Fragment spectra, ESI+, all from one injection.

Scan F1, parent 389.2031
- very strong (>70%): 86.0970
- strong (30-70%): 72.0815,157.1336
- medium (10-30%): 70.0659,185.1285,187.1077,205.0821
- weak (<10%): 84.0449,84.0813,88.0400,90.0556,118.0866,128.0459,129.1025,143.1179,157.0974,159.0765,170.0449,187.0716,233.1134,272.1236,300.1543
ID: Peaks explained: 205.0821 C7H13N2O5+, 185.1285 C9H17N2O2+, 157.1336 C8H17N2O+, 86.0970 C5H12N+, 72.0815 C4H10N+, 70.0659 C4H8N+. Likely formula C16H28N4O7 ([M+H]+, ion C16H29N4O7+). (p = 0.84). Eluted at 395 s.
Ranked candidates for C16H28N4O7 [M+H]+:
- CC(C)CC(N)C(=O)NC(C)C(=O)NC(C)C(=O)NC(CC(=O)O)C(=O)O 0.19
- CC(C)CC(N)C(=O)NC(C)C(=O)NC(CC(=O)O)C(=O)NC(C)C(=O)O (in silico) 0.03
- other 0.78

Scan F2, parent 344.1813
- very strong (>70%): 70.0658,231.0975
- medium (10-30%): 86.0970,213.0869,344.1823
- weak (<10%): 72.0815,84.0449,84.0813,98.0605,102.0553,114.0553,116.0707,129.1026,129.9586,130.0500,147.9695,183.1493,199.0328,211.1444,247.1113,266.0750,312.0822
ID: Main product ions: 231.0975 C9H15N2O5+, 213.0869 C9H13N2O4+, 130.0500 C5H8NO3+, 116.0707 C5H10NO2+, 86.0970 C5H12N+, 70.0658 C4H8N+. [M+H]+ of C15H25N3O6; a weak lead is Ile-Asp-Pro, CCC(C)C(N)C(=O)NC(CC(=O)O)C(=O)N1CCCC1C(=O)O or something close to it. Class: Polypeptides. (p = 0.52). Eluted at 395 s.
Ranked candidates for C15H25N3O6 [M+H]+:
- Ile-Asp-Pro, CCC(C)C(N)C(=O)NC(CC(=O)O)C(=O)N1CCCC1C(=O)O 0.39
- Leu-Asp-Pro, CC(C)CC(N)C(=O)NC(CC(=O)O)C(=O)N1CCCC1C(=O)O 0.11
- other 0.50

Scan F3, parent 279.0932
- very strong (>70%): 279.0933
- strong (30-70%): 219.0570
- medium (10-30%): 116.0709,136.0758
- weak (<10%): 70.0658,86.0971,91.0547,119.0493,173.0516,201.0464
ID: Formula candidates: C14H13F2N2O2+ (82% of fragment height). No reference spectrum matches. Eluted at 396 s.

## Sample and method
Organism or sample type: Streptomyces clavuligerus
Strain: ATCC 27064
Dataset: Streptomyces clavuligerus Lab
